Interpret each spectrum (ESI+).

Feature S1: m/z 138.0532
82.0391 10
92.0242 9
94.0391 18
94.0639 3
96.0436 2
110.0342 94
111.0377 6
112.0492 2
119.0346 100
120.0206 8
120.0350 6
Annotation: Low-mass fragments fit 110.0342 C4H4N3O+, 94.0391 C4H4N3+, 82.0391 C3H4N3+. Retention time: 0.3 min.

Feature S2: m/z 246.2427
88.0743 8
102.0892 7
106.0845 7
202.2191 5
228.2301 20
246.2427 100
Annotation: Composition C14H32NO2+; not identified further. A better scan would help confirm this. Retention time: 5.0 min.

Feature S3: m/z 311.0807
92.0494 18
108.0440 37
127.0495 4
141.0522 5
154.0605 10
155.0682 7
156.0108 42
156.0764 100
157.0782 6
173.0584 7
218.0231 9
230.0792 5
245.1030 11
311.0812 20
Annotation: [M+H]+ of C12H14N4O4S, probably Sulfadimethoxine, COc1cc(NS(=O)(=O)c2ccc(N)cc2)nc(OC)n1. Retention time: 4.4 min.
Assigned peaks: 92.0494 C6H6N+ (piece *c1ccc(N)cc1) | 108.0440 C6H6NO+ | 154.0605 C6H8N3O2+ (piece *Nc1cc(OC)nc(OC)n1) | 156.0108 C6H6NO2S+ (piece *S(=O)(=O)c1ccc(N)cc1) | 156.0764 C6H10N3O2+ (piece *Nc1cc(OC)nc(OC)n1) | 218.0231 C6H8N3O4S+ (piece *S(=O)(=O)Nc1cc(OC)nc(OC)n1) | 245.1030 C12H13N4O2+ (loss of H2O2S) | 311.0812 precursor
Possible structures for C12H14N4O4S [M+H]+ (probability): 79% Sulfadimethoxine, COc1cc(NS(=O)(=O)c2ccc(N)cc2)nc(OC)n1 | 9% sulphamoprine, COc1cc(OC)nc(NS(=O)(=O)c2ccc(N)cc2)n1 | 5% Sulfadoxine, COc1ncnc(NS(=O)(=O)c2ccc(N)cc2)c1OC | 7% none of these

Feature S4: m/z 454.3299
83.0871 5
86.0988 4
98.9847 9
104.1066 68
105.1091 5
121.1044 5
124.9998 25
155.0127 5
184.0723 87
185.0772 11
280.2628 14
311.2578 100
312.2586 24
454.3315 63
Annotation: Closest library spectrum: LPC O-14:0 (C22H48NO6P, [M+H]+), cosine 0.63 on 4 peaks; too weak to name it. Candidate ion formulas, none certain: C22H49NO6P+ (65% of fragment height). Top candidate: [M+H]+ of C22H48NO6P. Assuming C22H49NO6P+: fragments: 311.2578 C19H35O3+, 124.9998 C2H6O4P+, 104.1066 C5H14NO+, 98.9847 H4O4P+. Retention time: 6.6 min.

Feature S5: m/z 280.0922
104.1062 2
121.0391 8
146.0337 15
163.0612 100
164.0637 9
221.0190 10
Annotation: Composition C8H20NNaO6P+; not identified further. A better scan would help confirm this. Retention time: 0.2 min.

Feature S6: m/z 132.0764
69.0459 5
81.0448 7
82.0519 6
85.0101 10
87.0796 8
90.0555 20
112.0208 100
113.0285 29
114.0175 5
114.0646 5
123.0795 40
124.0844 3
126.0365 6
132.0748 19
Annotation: Best ion formula, uncertain: C4H10N3O2+. A better scan would help confirm this. Some main peaks are unassigned, so the spectrum may be mixed. Retention time: 0.2 min.

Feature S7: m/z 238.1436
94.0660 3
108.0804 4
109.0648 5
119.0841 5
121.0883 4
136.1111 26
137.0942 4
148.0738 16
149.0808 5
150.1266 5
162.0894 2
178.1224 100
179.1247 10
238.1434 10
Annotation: C13H20NO3+; most likely C13H19NO3 as [M+H]+. No structure assigned. Retention time: 5.4 min.
Assigned peaks: 109.0648 C7H9O+ (loss of C6H11NO2) | 136.1111 C9H14N+ (loss of C4H6O3) | 150.1266 C10H16N+ (loss of C3H4O3) | 178.1224 C11H16NO+ (loss of C2H4O2) | 238.1434 precursor

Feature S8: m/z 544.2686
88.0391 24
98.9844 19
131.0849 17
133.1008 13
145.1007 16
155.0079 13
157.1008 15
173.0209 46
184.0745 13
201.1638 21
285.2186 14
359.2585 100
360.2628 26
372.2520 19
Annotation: Tentatively the lipid LPS 20:5 (C26H42NO9P, [M+H]+). Retention time: 6.4 min.
Assigned peaks: 88.0391 C3H6NO2+ | 98.9844 H4O4P+ | 131.0849 C10H11+ | 133.1008 C10H13+ | 145.1007 C11H13+ | 157.1008 C12H13+ | 173.0209 C3H10O6P+ | 201.1638 C15H21+ | 359.2585 C23H35O3+ (loss of C3H8NO6P) | 372.2520 C23H34NO3+ (loss of C3H9O6P)

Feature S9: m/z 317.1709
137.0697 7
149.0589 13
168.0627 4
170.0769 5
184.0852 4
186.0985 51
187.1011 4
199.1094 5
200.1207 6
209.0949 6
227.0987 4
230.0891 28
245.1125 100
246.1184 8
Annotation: C14H25N2O6+; most likely C14H24N2O6 as [M+H]+. No structure assigned. Likely class: Carboxylic acids and derivatives. Retention time: 0.5 min.
Assigned peaks: 137.0697 C7H9N2O+ (loss of C7H16O5) | 149.0589 C9H9O2+ (loss of C5H16N2O4) | 230.0891 C9H14N2O5+• | 245.1125 C10H17N2O5+ (loss of C4H8O)

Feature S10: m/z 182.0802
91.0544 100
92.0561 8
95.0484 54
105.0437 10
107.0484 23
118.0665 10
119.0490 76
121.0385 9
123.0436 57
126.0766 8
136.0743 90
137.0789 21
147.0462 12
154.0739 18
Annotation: Precursor loses CH2O2 to 136.0743, C2H5NO2 to 107.0484. Low-mass fragments fit 105.0437 C6H5N2+, 91.0544 C7H7+. Often a marker: 91.0544 (benzyl or tropylium); isomers are possible. Retention time: 0.4 min.

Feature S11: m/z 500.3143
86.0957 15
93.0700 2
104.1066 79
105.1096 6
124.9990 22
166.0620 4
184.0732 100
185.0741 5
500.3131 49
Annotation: Composition C26H47NO6P+; not identified further. Retention time: 6.2 min.
Assigned peaks: 86.0957 C5H12N+ | 104.1066 C5H14NO+ | 124.9990 C2H6O4P+ | 166.0620 C5H13NO3P+ | 500.3131 precursor

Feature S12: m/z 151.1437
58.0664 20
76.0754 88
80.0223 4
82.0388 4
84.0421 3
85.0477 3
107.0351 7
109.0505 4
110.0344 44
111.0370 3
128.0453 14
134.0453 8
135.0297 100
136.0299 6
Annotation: The ion at 76.0754 would be the monomer if this is a proton-bound dimer. Low-mass fragments fit 76.0754 C3H10NO+. Retention time: 0.3 min.

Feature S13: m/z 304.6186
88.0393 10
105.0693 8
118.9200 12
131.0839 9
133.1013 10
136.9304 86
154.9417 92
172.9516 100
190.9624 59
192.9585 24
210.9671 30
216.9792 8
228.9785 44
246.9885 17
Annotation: Likely inorganic or metal-containing ion. Retention time: 6.7 min.

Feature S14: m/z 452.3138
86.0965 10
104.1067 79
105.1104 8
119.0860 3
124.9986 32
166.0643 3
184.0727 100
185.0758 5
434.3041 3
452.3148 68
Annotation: Tentatively the lipid LPC O-14:1 (C22H46NO6P, [M+H]+). Retention time: 6.3 min.
Assigned peaks: 86.0965 C5H12N+ | 104.1067 C5H14NO+ | 124.9986 C2H6O4P+ | 452.3148 precursor

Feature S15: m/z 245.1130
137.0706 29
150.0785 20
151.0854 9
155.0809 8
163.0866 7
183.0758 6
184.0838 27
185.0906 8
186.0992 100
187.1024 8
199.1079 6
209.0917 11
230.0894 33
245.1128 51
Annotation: [M+H]+ of C10H16N2O5, probably Palythine, COC1=C(NCC(=O)O)CC(O)(CO)CC1=N. Likely class: Carboxylic acids and derivatives. Retention time: 0.3 min.
Assigned peaks: 137.0706 C7H9N2O+ (loss of C3H8O4) | 150.0785 C8H10N2O+• | 151.0854 C8H11N2O+ (loss of C2H6O4) | 155.0809 C7H11N2O2+ (loss of C3H6O3) | 163.0866 C9H11N2O+ (loss of CH6O4) | 183.0758 C8H11N2O3+ (loss of C2H6O2) | 185.0906 C8H13N2O3+ (piece *NC1=C(OC)C(=N)CC(O)(CO)C1) | 199.1079 C9H15N2O3+ (loss of CH2O2) | 209.0917 C10H13N2O3+ (loss of 2 H2O) | 230.0894 C9H14N2O5+• | 245.1128 precursor
Possible structures for C10H16N2O5 [M+H]+ (probability): 81% Palythine, COC1=C(NCC(=O)O)CC(O)(CO)CC1=N | 19% none of these

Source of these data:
Source given for the study: food metagenome
Acquired on: maXis
Method: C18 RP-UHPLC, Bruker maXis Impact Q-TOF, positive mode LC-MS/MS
Extract: ethanol
Material: food and beverage
Project: Global Foodomics dataset 3500
MassIVE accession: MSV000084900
